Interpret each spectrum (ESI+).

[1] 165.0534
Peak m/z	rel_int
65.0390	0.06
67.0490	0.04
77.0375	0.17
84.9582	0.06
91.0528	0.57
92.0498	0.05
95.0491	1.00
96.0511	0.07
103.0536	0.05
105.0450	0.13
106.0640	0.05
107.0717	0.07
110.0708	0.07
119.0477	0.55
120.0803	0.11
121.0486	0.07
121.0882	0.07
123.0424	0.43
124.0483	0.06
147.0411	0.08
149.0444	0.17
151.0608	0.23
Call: Mass differences fit C2H2O to 123.0424, CH2O2 to 119.0477, C2H2O3 to 91.0528. Fragments with one fitting formula: 103.0536 C8H7+, 95.0491 C6H7O+, 91.0528 C7H7+, 77.0375 C6H5+. No formula scored well. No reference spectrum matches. Observed at 0.3 min.

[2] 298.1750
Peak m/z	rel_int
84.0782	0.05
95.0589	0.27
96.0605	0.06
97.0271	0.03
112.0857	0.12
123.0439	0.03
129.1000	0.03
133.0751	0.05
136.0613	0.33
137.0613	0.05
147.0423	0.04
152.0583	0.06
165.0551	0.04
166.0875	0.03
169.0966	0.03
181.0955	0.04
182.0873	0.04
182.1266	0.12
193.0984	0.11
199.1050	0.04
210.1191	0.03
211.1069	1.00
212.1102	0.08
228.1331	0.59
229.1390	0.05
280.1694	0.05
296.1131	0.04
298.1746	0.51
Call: Ion C14H24N3O4+, likely [M+H]+ of C14H23N3O4; structure open. A better scan would help confirm this. Observed at 0.4 min.
Peak assignments: 298.1746 = precursor; 228.1331 = C10H18N3O3+ loss of C4H6O; 211.1069 = C10H15N2O3+ loss of C4H9NO; 182.1266 = C9H16N3O+; 136.0613 = C7H8N2O+•; 133.0751 = C8H9N2+; 112.0857 = C5H10N3+; 95.0589 = C5H7N2+

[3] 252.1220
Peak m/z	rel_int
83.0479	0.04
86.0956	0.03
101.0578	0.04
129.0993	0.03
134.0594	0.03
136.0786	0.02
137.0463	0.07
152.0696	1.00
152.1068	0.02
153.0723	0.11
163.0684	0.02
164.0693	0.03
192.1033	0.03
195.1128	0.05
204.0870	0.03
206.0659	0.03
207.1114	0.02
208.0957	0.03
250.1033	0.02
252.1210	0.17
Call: Best ion formula, uncertain: C13H18NO4+. Observed at 0.5 min.
Peak assignments: 252.1210 = precursor; 152.0696 = C8H10NO2+

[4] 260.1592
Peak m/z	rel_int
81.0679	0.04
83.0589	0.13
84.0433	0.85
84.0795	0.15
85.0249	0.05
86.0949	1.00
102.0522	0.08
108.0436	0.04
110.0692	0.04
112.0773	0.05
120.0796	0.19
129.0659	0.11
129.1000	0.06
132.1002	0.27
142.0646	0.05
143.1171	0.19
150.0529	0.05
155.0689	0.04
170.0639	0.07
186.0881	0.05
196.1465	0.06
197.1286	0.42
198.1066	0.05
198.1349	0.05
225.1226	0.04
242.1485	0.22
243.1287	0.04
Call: Ion C11H22N3O4+, likely [M+H]+ of C11H21N3O4; structure open. Class: Carboxylic acids and derivatives. A better scan would help confirm this. Observed at 0.6 min.
Peak assignments: 242.1485 = C11H20N3O3+ loss of H2O; 155.0689 = C8H11O3+; 150.0529 = C8H8NO2+; 143.1171 = C7H15N2O+; 142.0646 = C10H8N+; 132.1002 = C6H14NO2+; 120.0796 = C8H10N+; 108.0436 = C6H6NO+; 86.0949 = C5H12N+; 84.0795 = C5H10N+; 84.0433 = C4H6NO+; 83.0589 = C4H7N2+
Candidates for C11H21N3O4 [M+H]+, with the chance of each: Gln-Ile, CCC(C)C(NC(=O)C(N)CCC(N)=O)C(=O)O 0.08; Gln-Leu, CC(C)CC(NC(=O)C(N)CCC(N)=O)C(=O)O 0.05; not listed 0.87

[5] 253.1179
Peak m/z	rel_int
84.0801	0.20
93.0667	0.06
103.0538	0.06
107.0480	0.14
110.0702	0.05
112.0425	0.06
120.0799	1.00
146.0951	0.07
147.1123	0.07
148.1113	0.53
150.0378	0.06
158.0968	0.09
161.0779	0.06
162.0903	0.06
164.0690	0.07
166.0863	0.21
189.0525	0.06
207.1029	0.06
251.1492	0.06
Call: Tentatively Ser-phe, NC(CO)C(=O)NC(Cc1ccccc1)C(=O)O or a related isomer (C12H16N2O4, [M+H]+). Class: Carboxylic acids and derivatives. Observed at 0.7 min.
Peak assignments: 189.0525 = C11H9O3+ loss of CH8N2O; 164.0690 = C9H10NO2+ loss of C3H7NO2; 162.0903 = C10H12NO+ loss of C2H5NO3; 148.1113 = C10H14N+; 146.0951 = C10H12N+; 120.0799 = C8H10N+; 107.0480 = C7H7O+; 103.0538 = C8H7+; 84.0801 = C5H10N+
Candidates for C12H16N2O4 [M+H]+, with the chance of each: Ser-phe, NC(CO)C(=O)NC(Cc1ccccc1)C(=O)O 0.38; H-Phe-Ser-OH, NC(Cc1ccccc1)C(=O)NC(CO)C(=O)O 0.03; not listed 0.59

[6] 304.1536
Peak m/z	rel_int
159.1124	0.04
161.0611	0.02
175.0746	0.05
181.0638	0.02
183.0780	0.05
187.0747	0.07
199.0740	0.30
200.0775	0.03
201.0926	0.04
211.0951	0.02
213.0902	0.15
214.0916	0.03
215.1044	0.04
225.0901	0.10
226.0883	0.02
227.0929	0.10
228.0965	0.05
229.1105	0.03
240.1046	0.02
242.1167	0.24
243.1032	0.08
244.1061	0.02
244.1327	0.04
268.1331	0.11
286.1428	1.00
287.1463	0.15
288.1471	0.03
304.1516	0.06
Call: Ion formula C17H22NO4+; adduct and structure open. Observed at 0.8 min.

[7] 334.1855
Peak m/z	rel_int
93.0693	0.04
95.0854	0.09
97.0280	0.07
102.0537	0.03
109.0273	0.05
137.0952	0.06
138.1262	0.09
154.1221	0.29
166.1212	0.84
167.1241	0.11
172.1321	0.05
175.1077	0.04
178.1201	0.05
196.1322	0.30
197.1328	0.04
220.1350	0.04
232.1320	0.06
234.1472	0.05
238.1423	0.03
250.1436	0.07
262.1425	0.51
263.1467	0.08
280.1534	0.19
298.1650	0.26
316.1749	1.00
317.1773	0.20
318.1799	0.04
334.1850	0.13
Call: Ion C15H28NO7+, likely [M+H]+ of C15H27NO7; structure open. Observed at 0.9 min.
Peak assignments: 334.1850 = precursor; 262.1425 = C15H20NO3+ loss of H8O4; 234.1472 = C14H20NO2+; 232.1320 = C14H18NO2+; 196.1322 = C11H18NO2+; 172.1321 = C9H18NO2+; 166.1212 = C10H16NO+; 154.1221 = C9H16NO+; 138.1262 = C9H16N+; 137.0952 = C9H13O+; 109.0273 = C6H5O2+; 97.0280 = C5H5O2+; 95.0854 = C7H11+

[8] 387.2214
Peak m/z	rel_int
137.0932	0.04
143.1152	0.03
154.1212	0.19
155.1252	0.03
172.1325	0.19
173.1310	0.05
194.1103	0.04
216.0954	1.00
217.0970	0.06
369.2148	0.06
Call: Fragments with one fitting formula: 172.1325 C9H18NO2+, 154.1212 C9H16NO+. No formula scored well. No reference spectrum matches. Observed at 0.9 min.

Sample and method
Source: Homo sapiens
MS platform: maXis
Preparation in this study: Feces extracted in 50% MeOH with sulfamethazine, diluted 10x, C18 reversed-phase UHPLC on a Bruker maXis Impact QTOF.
Treatment: no buffer
Extract: 50% methanol
Clinical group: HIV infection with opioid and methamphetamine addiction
Method: C18 RP-UHPLC, Bruker maXis Impact
Material: feces
Title: SEED - HNRC MIBI HIV fecal samples 04042019
